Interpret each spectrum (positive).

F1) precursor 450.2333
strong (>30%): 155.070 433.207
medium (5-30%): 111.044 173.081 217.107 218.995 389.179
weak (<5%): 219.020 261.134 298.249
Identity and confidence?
Likely 1,4,7,14,17,20-hexaoxacyclohexacosane-8,13,21,26-tetrone, O=C1CCCCC(=O)OCCOCCOC(=O)CCCCC(=O)OCCOCCO1 (C20H32O10, [M+NH4]+). Likely class: Carboxylic acids and derivatives. tR 0.5 min. Energy setting: 30.
Peak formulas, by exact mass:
- 433.207 C20H33O10+ (NH3 lost)
- 217.107 C10H17O5+
- 173.081 C8H13O4+
- 155.070 C8H11O3+
- 111.044 C6H7O2+
Ranked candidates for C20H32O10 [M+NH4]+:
- 73% 1,4,7,14,17,20-hexaoxacyclohexacosane-8,13,21,26-tetrone, O=C1CCCCC(=O)OCCOCCOC(=O)CCCCC(=O)OCCOCCO1
- 27% other

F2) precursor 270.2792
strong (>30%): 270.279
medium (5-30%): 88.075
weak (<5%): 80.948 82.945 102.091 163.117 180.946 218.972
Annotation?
C17H36NO+; most likely C17H35NO as [M+H]+. No structure assigned. tR 2.7 min. Energy setting: 30.

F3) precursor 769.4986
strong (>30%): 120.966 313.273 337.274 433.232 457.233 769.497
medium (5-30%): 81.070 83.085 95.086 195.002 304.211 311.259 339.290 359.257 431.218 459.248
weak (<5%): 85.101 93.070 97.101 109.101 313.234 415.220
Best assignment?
Tentative composition C40H75NaO10P+. tR 4.1 min. Energy setting: 30.
Peak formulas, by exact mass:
- 769.497 C40H75NaO10P+ precursor
- 459.248 C21H41NaO7P+
- 457.233 C21H39NaO7P+
- 433.232 C19H39NaO7P+
- 431.218 C19H37NaO7P+
- 359.257 C21H36NaO3+
- 337.274 C21H37O3+
- 313.273 C19H37O3+
- 311.259 C19H35O3+
- 195.002 C3H9NaO6P+
- 95.086 C7H11+
- 83.085 C6H11+
- 81.070 C6H9+

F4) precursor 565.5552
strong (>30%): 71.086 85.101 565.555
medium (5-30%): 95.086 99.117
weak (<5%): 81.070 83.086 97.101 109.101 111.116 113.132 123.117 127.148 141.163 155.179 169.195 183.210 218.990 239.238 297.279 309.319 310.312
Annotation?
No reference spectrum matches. Tentative formulas, best first: C37H73O3+ (score 0.89, explains 81%). Top candidate: [M+H]+ of C37H72O3. If C37H73O3+: fragment formulas: 113.132 C8H17+, 109.101 C8H13+, 99.117 C7H15+, 95.086 C7H11+, 85.101 C6H13+, 83.086 C6H11+, 81.070 C6H9+, 71.086 C5H11+. tR 11.6 min. Energy setting: 30.

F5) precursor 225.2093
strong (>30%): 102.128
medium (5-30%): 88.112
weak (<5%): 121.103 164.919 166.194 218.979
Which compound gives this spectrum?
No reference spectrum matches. No confident formula. Fragments with one fitting formula: 102.128 C6H16N+, 88.112 C5H14N+. tR 8.7 min. Energy setting: 30.

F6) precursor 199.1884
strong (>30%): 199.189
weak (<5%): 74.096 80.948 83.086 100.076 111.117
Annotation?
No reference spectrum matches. No confident formula. Fragments with one fitting formula: 74.096 C4H12N+. tR 1.5 min. Energy setting: 30.

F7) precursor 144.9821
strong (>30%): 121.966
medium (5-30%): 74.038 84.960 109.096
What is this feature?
Reads as inorganic or metal-containing ion. tR 0.3 min. Energy setting: 30.

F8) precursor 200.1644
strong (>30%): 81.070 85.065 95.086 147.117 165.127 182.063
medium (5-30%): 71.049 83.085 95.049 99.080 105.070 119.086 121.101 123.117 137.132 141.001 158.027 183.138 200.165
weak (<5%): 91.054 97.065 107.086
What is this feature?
Composition C11H22NO2+; not identified further. tR 2.2 min. Energy setting: 30.
Peak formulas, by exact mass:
- 200.165 C11H22NO2+ precursor
- 183.138 C11H19O2+ (NH3 lost)
- 165.127 C11H17O+ (H2O + NH3 lost)
- 147.117 C11H15+ (2 H2O + NH3 lost)
- 137.132 C10H17+ (CH5NO2 lost)
- 123.117 C9H15+ (C2H7NO2 lost)
- 121.101 C9H13+ (C2H9NO2 lost)
- 119.086 C9H11+ (C2H11NO2 lost)
- 105.070 C8H9+ (C3H13NO2 lost)
- 99.080 C6H11O+
- 97.065 C6H9O+
- 95.086 C7H11+
- 95.049 C6H7O+
- 91.054 C7H7+
- 85.065 C5H9O+
- 83.085 C6H11+
- 81.070 C6H9+
- 71.049 C4H7O+

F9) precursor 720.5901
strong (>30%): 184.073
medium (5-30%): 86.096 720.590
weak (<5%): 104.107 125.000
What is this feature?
Likely the lipid PC O-32:0 (C40H82NO7P, [M+H]+). tR 5.7 min. Energy setting: 30.
Peak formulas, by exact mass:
- 720.590 C40H83NO7P+ precursor
- 184.073 C5H15NO4P+
- 86.096 C5H12N+

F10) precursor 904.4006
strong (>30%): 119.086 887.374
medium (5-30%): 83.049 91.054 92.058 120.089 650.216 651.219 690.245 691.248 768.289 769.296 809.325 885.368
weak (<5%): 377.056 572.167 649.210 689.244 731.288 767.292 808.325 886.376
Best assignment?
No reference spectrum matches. No confident formula. Losses from the precursor: NH3 to 887.374. Fragments with one fitting formula: 119.086 C9H11+, 91.054 C7H7+, 83.049 C5H7O+. Possible markers: 91.054 (benzyl or tropylium). tR 3.4 min. Energy setting: 30.

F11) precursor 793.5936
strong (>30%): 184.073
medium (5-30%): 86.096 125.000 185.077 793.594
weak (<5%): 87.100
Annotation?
Likely the lipid PC O-38:6 (C46H82NO7P, [M+H]+). The selected precursor is its M+1 isotope peak. tR 5.2 min. Energy setting: 30.

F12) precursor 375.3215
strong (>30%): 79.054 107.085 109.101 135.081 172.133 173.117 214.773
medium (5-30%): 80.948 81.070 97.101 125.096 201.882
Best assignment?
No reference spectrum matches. No confident formula. Fragments with one fitting formula: 173.117 C9H17O3+, 172.133 C9H18NO2+, 135.081 C9H11O+, 125.096 C8H13O+, 109.101 C8H13+, 107.085 C8H11+, 97.101 C7H13+, 81.070 C6H9+, 79.054 C6H7+. tR 1.5 min. Energy setting: 30.

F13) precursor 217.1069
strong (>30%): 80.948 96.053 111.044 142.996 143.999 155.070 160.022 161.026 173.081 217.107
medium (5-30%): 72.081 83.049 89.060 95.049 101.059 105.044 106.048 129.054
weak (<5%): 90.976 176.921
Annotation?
Tentative composition C10H17O5+. tR 0.5 min. Energy setting: 30.

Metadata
Sample origin: Homo sapiens
Acquired on: Thermo Q Exactive HF hybrid Orbitrap
Sample metadata: material: iPSC-derived cardiomyocytes; mass range: lowmz; method: reversed phase C18, positive mode; genotype: wild type; treatment: fatty acid supplementation; time: 12 days
Data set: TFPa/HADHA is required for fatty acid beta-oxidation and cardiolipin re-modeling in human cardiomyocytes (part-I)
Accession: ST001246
